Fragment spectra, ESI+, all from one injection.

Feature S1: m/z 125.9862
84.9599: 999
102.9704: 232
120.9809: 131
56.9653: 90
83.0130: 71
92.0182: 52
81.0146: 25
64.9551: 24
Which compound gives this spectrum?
Reads as calcium adduct ion (CaC3H4NO2+). Eluted at 262 s.

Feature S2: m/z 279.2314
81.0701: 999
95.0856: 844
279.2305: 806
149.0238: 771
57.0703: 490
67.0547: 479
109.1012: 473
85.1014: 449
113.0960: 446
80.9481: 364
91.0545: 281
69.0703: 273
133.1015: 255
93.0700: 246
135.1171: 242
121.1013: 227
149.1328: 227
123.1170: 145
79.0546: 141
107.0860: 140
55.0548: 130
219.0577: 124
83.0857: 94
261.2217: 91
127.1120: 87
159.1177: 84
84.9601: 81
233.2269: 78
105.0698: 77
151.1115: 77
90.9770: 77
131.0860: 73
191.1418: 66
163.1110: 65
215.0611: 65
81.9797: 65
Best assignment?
Low-mass fragments fit 149.1328 C11H17+, 135.1171 C10H15+, 133.1015 C10H13+, 127.1120 C8H15O+, 123.1170 C9H15+, 121.1013 C9H13+, 113.0960 C7H13O+, 109.1012 C8H13+, 107.0860 C8H11+, 105.0698 C8H9+, 95.0856 C7H11+, 93.0700 C7H9+, 91.0545 C7H7+, 85.1014 C6H13+, 83.0857 C6H11+, 81.0701 C6H9+, 79.0546 C6H7+, 69.0703 C5H9+, 67.0547 C5H7+, 57.0703 C4H9+, 55.0548 C4H7+. Eluted at 263 s.

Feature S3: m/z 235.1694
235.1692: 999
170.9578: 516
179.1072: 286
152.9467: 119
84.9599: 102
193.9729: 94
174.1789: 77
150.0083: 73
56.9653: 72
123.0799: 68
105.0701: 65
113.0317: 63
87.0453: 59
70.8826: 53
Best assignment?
Ion formula probably C15H23O2+. Eluted at 261 s.

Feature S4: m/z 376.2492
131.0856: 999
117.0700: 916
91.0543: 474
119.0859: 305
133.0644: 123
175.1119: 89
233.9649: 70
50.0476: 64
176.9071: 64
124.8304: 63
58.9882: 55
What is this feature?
Tentative formulas, best first: C22H34NO4+ (75% of fragment height). If C22H34NO4+: fragments: 175.1119 C12H15O+, 133.0644 C9H9O+, 131.0856 C10H11+, 119.0859 C9H11+, 117.0700 C9H9+, 91.0543 C7H7+. Eluted at 258 s.

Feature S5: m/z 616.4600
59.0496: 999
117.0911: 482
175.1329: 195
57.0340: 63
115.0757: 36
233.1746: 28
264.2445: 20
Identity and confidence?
Likely PPG (10), CC(O)COC(C)COC(C)COC(C)COC(C)COC(C)COC(C)COC(C)COC(C)COC(C)CO (C30H62O11, [M+NH4]+). Class: Organooxygen compounds. Eluted at 263 s.
Ranked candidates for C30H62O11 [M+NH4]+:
  PPG (10), CC(O)COC(C)COC(C)COC(C)COC(C)COC(C)COC(C)COC(C)COC(C)COC(C)CO 0.81
  CC(O)COC(C)COC(C)COC(C)COC(C)COCC(C)OCC(C)OCC(C)OCC(C)OCC(C)O 0.06
  not listed 0.13
Peak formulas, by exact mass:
  57.0340 = C3H5O+
  59.0496 = C3H7O+
  117.0911 = C6H13O2+
  175.1329 = C9H19O3+

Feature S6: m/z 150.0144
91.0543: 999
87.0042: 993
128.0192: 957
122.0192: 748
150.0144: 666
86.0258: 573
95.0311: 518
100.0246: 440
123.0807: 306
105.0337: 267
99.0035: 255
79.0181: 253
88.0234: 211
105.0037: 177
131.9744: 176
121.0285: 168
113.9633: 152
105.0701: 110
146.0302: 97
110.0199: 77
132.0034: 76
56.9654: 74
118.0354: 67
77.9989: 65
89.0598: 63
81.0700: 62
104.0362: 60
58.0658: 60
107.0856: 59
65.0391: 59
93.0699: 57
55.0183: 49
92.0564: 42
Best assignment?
Precursor loses CO to 122.0192. Low-mass fragments fit 79.0181 C5H3O+. Eluted at 262 s.

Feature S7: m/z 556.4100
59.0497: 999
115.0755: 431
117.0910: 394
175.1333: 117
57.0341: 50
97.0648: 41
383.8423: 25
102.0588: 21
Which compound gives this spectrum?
Low-mass fragments fit 117.0910 C6H13O2+, 115.0755 C6H11O2+, 59.0497 C3H7O+, 57.0341 C3H5O+. Tentative formulas, best first: C33H54N3O4+ (81% of fragment height). Eluted at 258 s.

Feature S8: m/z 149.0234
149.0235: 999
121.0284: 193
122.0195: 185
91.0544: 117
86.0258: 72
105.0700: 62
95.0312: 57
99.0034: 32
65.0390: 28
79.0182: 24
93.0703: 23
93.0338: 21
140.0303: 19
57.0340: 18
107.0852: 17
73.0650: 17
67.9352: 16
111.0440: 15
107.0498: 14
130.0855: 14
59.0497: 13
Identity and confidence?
Composition C8H5O3+; not identified further. A better scan would help confirm this. Eluted at 263 s.

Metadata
Organism: Homo sapiens
Acquired on: Q Exactive
Method: C18 positive ESI, Q Exactive
Run type: standard
Material: standard mix of compounds
Project: Amerindians UrbanizationGradient
Keywords: feces, urine, skin, urban
MassIVE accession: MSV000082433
